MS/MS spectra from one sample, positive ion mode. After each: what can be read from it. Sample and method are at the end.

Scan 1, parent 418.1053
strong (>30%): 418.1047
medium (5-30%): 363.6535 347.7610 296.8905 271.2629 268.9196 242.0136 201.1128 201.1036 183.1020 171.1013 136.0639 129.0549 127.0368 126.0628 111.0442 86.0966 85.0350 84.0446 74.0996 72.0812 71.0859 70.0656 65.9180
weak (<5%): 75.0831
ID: C17H21N3NaO6S+; most likely C17H21N3O6S as [M+Na]+. No structure assigned. Another ion of the same compound would help confirm this. Estimated probability 0.73. It comes off at 2.0 min.
Annotated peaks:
70.0656: C4H8N+
71.0859: C5H11+
72.0812: C4H10N+
84.0446: C4H6NO+
86.0966: C5H12N+
111.0442: C6H7O2+
127.0368: C4H8NaO3+
129.0549: C6H9O3+
136.0639: C7H8N2O+•
171.1013: C9H15O3+
183.1020: C10H15O3+
201.1128: C10H17O4+
418.1047: precursor

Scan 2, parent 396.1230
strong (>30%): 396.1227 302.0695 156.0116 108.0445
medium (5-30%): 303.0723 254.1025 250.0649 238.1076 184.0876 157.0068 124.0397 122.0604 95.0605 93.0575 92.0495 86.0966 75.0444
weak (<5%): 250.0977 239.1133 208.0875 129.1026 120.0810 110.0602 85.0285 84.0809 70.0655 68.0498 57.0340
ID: C17H22N3O6S+; most likely C17H21N3O6S as [M+H]+. No structure assigned. Estimated probability 0.79. It comes off at 2.1 min.
Annotated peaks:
57.0340: C3H5O+
68.0498: C4H6N+
70.0655: C4H8N+
75.0444: C3H7O2+
84.0809: C5H10N+
85.0285: C4H5O2+
86.0966: C5H12N+
92.0495: C6H6N+
93.0575: C6H7N+•
95.0605: C5H7N2+
108.0445: C6H6NO+
110.0602: C6H8NO+
120.0810: C8H10N+
122.0604: C7H8NO+
124.0397: C6H6NO2+
129.1026: C6H13N2O+
156.0116: C6H6NO2S+
157.0068: C5H5N2O2S+
184.0876: C11H10N3+
208.0875: C13H10N3+ (C4H12O6S lost)
238.1076: C12H16NO4+ (C5H6N2O2S lost)
250.0649: C11H12N3O2S+ (C6H10O4 lost)
250.0977: C15H12N3O+ (C2H10O5S lost)
254.1025: C12H16NO5+ (C5H6N2OS lost)
302.0695: C12H16NO6S+ (C5H6N2 lost)
396.1227: precursor

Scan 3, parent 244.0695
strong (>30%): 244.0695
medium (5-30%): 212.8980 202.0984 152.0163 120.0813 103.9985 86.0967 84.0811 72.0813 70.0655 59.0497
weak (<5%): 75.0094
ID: The ion is C10H11N3NaO3+. Another ion of the same compound would help confirm this. It comes off at 0.7 min.

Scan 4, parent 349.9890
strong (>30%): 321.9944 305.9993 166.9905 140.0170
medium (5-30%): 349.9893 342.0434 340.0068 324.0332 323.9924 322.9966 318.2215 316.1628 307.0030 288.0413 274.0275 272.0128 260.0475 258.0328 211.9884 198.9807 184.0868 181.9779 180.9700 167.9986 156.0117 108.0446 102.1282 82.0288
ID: Neutral losses: CO to 321.9944, CO2 to 305.9993. Small ions: 108.0446 C6H6NO+, 102.1282 C6H16N+, 82.0288 C4H4NO+. It comes off at 1.7 min.

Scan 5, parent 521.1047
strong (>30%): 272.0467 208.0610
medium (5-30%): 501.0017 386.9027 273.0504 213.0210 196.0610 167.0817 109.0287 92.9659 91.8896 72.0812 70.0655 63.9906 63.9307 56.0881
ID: Likely Sulfapyridine, Nc1ccc(S(=O)(=O)Nc2ccccn2)cc1 (C11H11N3O2S, [2M+Na]+). Class: Benzene and substituted derivatives. Another ion of the same compound would help confirm this. Estimated probability 0.90. It comes off at 1.9 min.
Annotated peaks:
70.0655: C4H8N+
72.0812: C4H10N+
109.0287: C6H5O2+
167.0817: C8H11N2O2+
196.0610: C9H10NO4+
208.0610: C10H10NO4+
213.0210: C8H6N4NaS+

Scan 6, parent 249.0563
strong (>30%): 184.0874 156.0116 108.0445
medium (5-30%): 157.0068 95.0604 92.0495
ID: Not annotated. It comes off at 1.6 min.

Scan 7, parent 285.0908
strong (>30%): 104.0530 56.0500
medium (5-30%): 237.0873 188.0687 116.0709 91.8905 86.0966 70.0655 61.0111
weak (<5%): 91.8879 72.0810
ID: [M+H]+ of C12H16N2O4S; best candidate, uncertain: CSCCC(N)C(=O)Nc1ccc(O)c(C(=O)O)c1. Estimated probability 0.51. It comes off at 2.2 min.
Ranked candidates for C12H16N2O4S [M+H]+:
CSCCC(N)C(=O)Nc1ccc(O)c(C(=O)O)c1: 0.51
none of these: 0.49
Annotated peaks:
56.0500: C3H6N+
61.0111: C2H5S+
70.0655: C4H8N+
72.0810: C4H10N+
86.0966: C5H12N+ (C7H5NO4S lost)
104.0530: C4H10NS+ (C8H7NO4 lost)
116.0709: C5H10NO2+ (C7H7NO2S lost)
237.0873: C11H13N2O4+ (CH4S lost)

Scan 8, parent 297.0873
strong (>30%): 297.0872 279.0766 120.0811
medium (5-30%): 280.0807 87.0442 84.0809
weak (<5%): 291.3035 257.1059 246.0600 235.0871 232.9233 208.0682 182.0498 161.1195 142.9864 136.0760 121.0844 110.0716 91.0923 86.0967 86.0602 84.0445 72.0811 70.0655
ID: Tentative composition C16H13N2O4+. It comes off at 2.2 min.

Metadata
Organism or sample type: Homo sapiens
MS platform: Q Exactive
Preparation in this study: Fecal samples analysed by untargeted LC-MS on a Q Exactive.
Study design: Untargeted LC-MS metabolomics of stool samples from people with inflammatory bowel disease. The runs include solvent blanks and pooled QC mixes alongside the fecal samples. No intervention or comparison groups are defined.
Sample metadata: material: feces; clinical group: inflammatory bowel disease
Study: IBD Stool Samples Metabolomics
Repository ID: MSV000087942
